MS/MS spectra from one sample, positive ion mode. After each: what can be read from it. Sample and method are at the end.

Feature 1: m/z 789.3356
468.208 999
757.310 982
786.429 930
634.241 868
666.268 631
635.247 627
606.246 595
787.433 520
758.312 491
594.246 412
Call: Precursor loses CH4O to 757.310. Best ion formula, uncertain: C41H49N4O12+. Confidence 0.68. It comes off at 4.9 min.

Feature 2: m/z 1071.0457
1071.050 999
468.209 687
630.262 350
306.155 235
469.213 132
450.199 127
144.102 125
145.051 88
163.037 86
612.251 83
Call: Unknown. It comes off at 5.1 min.

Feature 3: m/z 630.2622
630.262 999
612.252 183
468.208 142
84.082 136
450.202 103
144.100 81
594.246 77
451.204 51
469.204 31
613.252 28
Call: Precursor loses H2O to 612.252, C6H10O5 to 468.208, C6H12O6 to 450.202. Low-mass fragments fit 84.082 C5H10N+. It comes off at 5.2 min.

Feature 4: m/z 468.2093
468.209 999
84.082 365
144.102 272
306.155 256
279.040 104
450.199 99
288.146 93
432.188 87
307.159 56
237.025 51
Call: Precursor loses H2O to 450.199, C6H10O5 to 306.155, C6H12O6 to 288.146, C12H20O10 to 144.102. Assigned ions: 450.199 C19H32NO11+, 306.155 C13H24NO7+, 288.146 C13H22NO6+, 144.102 C7H14NO2+. Best ion formula, uncertain: C19H34NO12+. Confidence 0.60. It comes off at 5.5 min.

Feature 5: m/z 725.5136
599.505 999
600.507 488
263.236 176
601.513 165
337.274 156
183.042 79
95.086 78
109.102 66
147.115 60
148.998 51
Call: Ion C41H74O8P+, likely [M+H]+ of C41H73O8P; structure open. Confidence 0.97. It comes off at 6.9 min.
Possible structures for C41H73O8P [M+H]+ (probability): CCCCCC=CCC=CCCCCCCCC(=O)OCC(COP(=O)(O)OCC)OC(=O)CCCCCCCC=CCC=CCCCCC (0.30) | CCC=CCC=CCC=CCCCCCCCCCC(=O)OC(COC(=O)CCCCCCCC=CCCCCCC)COP(=O)(O)OCC (0.09) | something else (0.61)

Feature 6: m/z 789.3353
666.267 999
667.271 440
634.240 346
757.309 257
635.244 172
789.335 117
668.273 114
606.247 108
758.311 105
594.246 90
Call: Precursor loses CH4O to 757.309. Fragment formulas: 757.309 C40H45N4O11+, 634.240 C33H36N3O10+. Best ion formula, uncertain: C41H49N4O12+. Confidence 0.68. It comes off at 4.8 min.

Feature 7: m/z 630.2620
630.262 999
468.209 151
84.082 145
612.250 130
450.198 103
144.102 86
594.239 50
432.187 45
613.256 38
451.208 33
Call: Precursor loses H2O to 612.250, 2 H2O to 594.239, C6H10O5 to 468.209, C6H12O6 to 450.198. It comes off at 5.7 min.

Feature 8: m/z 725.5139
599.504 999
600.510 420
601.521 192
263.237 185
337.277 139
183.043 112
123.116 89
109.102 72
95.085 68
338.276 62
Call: Fragments: 601.521 C39H69O4+, 599.504 C39H67O4+, 263.237 C18H31O+. Ion C41H74O8P+, likely [M+H]+ of C41H73O8P; structure open. Confidence 0.98. It comes off at 6.8 min.
Possible structures for C41H73O8P [M+H]+ (probability): CCCCCC=CCC=CCCCCCCCC(=O)OCC(COP(=O)(O)OCC)OC(=O)CCCCCCCC=CCC=CCCCCC (0.30) | CCC=CCC=CCC=CCCCCCCCCCC(=O)OC(COC(=O)CCCCCCCC=CCCCCCC)COP(=O)(O)OCC (0.09) | something else (0.61)

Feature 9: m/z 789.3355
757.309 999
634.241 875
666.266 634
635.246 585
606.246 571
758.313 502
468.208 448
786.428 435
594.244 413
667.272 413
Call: Precursor loses CH4O to 757.309. Main product ions: 757.309 C40H45N4O11+, 667.272 C36H43O12+, 635.246 C35H39O11+, 594.244 C31H36N3O9+, 468.208 C19H34NO12+. Best ion formula, uncertain: C41H49N4O12+. Confidence 0.68. It comes off at 4.9 min.

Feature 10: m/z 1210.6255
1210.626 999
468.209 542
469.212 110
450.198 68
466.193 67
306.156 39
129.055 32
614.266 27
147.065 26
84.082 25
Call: Best ion formula, uncertain: C57H96NO26+. Confidence 0.54. It comes off at 4.9 min.

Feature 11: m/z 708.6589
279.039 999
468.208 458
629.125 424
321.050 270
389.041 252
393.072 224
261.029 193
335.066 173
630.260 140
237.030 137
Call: No confident match or formula. It comes off at 5.8 min.

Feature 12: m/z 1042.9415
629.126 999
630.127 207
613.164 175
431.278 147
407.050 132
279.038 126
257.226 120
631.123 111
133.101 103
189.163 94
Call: Low-mass fragments fit 133.101 C10H13+. It comes off at 6.0 min.

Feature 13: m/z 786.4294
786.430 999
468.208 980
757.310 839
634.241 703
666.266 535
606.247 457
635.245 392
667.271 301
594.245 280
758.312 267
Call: No annotation. It comes off at 4.9 min.

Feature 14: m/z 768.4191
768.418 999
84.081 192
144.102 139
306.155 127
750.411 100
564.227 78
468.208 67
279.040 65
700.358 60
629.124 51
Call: Precursor loses H2O to 750.411, C5H8 to 700.358. Low-mass fragments fit 84.081 C5H10N+. It comes off at 5.2 min.

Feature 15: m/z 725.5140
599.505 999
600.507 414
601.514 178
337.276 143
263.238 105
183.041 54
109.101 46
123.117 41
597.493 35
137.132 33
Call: Ion C41H74O8P+, likely [M+H]+ of C41H73O8P; structure open. Confidence 0.98. It comes off at 7.3 min.
Possible structures for C41H73O8P [M+H]+ (probability): CCCCCC=CCC=CCCCCCCCC(=O)OCC(COP(=O)(O)OCC)OC(=O)CCCCCCCC=CCC=CCCCCC (0.30) | CCC=CCC=CCC=CCCCCCCCCCC(=O)OC(COC(=O)CCCCCCCC=CCCCCCC)COP(=O)(O)OCC (0.09) | something else (0.61)

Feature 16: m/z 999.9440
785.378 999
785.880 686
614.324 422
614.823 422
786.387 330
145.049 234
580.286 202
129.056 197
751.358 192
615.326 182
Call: No annotation. It comes off at 5.8 min.

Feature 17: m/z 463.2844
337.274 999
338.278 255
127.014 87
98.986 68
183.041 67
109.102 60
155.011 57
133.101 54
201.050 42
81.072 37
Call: Peaks explained: 337.274 C21H37O3+, 183.041 C5H12O5P+. [M+H]+ of C23H43O7P; a weak lead is CCCCCC=CCC=CCCCCCCCC(=O)OCC(O)COP(=O)(O)OCC or something close to it. Class: Glycerophospholipids. Confidence 0.53. It comes off at 7.4 min.
Possible structures for C23H43O7P [M+H]+ (probability): CCCCCC=CCC=CCCCCCCCC(=O)OCC(O)COP(=O)(O)OCC (0.41) | CCCCCC=CCC=CCCCCCCCC(=O)OC(CO)COP(=O)(O)OCC (in silico) (0.05) | something else (0.54)

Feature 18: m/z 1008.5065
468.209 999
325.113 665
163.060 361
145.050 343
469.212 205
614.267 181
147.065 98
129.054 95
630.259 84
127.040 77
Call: No annotation. It comes off at 5.4 min.

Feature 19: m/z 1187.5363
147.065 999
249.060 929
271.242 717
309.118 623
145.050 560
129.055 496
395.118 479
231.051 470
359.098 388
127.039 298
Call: Unassigned. It comes off at 5.0 min.

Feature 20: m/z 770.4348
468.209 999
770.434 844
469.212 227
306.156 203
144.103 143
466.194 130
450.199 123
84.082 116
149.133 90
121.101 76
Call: Low-mass fragments fit 149.133 C11H17+, 121.101 C9H13+. It comes off at 5.5 min.

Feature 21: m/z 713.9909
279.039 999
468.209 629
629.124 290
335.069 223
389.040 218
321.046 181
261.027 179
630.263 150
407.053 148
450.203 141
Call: No confident match or formula. It comes off at 5.5 min.

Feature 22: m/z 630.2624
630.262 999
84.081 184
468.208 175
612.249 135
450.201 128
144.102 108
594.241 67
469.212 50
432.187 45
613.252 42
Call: Precursor loses H2O to 612.249, 2 H2O to 594.241, C6H10O5 to 468.208, C6H12O6 to 450.201. Low-mass fragments fit 84.081 C5H10N+. It comes off at 5.5 min.

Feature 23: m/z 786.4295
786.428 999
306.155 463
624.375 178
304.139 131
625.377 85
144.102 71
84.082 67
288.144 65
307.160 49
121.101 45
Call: Precursor loses C6H10O5 to 624.375. Low-mass fragments fit 121.101 C9H13+, 84.082 C5H10N+. It comes off at 4.6 min.

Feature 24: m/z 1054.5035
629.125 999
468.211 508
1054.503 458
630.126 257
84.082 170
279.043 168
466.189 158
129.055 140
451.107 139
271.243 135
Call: Low-mass fragments fit 84.082 C5H10N+. It comes off at 5.6 min.

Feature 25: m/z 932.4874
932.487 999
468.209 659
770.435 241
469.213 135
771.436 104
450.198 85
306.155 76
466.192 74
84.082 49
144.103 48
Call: Precursor loses C6H10O5 to 770.435. Low-mass fragments fit 144.103 C7H14NO2+, 84.082 C5H10N+. It comes off at 5.0 min.

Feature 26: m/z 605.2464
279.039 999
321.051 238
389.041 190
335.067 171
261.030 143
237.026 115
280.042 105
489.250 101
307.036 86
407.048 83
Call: Tentative formulas, best first: C31H38N2NaO9+, score 0.09. It comes off at 5.2 min.

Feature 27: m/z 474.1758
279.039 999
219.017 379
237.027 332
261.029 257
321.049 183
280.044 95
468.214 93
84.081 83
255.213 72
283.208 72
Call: Low-mass fragments fit 84.081 C5H10N+. It comes off at 4.9 min.

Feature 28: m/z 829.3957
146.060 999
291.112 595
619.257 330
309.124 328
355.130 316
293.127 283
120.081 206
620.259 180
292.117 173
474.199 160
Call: Low-mass fragments fit 120.081 C8H10N+. It comes off at 6.1 min.

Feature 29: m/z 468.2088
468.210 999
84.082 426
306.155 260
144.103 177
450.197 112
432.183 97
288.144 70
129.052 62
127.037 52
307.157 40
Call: Precursor loses H2O to 450.197, C6H10O5 to 306.155, C6H12O6 to 288.144, C12H20O10 to 144.103. Assigned ions: 450.197 C19H32NO11+, 306.155 C13H24NO7+, 144.103 C7H14NO2+, 84.082 C5H10N+. Best ion formula, uncertain: C19H34NO12+. Confidence 0.60. It comes off at 5.0 min.

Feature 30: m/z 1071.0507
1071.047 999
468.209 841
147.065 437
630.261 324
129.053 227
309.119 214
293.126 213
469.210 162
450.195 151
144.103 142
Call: Low-mass fragments fit 144.103 C7H14NO2+. It comes off at 5.1 min.

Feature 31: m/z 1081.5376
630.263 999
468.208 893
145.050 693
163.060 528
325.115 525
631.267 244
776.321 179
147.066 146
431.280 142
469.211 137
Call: Unknown. It comes off at 5.4 min.

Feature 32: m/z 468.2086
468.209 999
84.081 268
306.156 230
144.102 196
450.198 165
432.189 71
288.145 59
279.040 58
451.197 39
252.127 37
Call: Precursor loses H2O to 450.198, 2 H2O to 432.189, C6H10O5 to 306.156, C12H20O10 to 144.102. Low-mass fragments fit 84.081 C5H10N+. It comes off at 5.5 min.

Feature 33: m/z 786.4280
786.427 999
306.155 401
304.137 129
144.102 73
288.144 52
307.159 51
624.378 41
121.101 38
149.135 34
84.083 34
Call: Precursor loses C6H10O5 to 624.378. Low-mass fragments fit 121.101 C9H13+. It comes off at 4.7 min.

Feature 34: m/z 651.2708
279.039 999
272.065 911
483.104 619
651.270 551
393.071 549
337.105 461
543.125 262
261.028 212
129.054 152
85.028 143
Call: Unassigned. It comes off at 4.7 min.

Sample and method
Source given for the study: food metagenome
Mass spectrometer: maXis
Preparation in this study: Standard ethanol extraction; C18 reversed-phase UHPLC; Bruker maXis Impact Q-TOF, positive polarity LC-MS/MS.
Run details: material: small red bell pepper with peel; extract: ethanol; method: C18 RP-UHPLC, positive mode LC-MS/MS, Bruker maXis Impact
Title: GFOP - Food - Plate2 fruit vegetable
Keywords: Global FoodOmics, GFOP, Food, fruit, vegetable, microbiome
Repository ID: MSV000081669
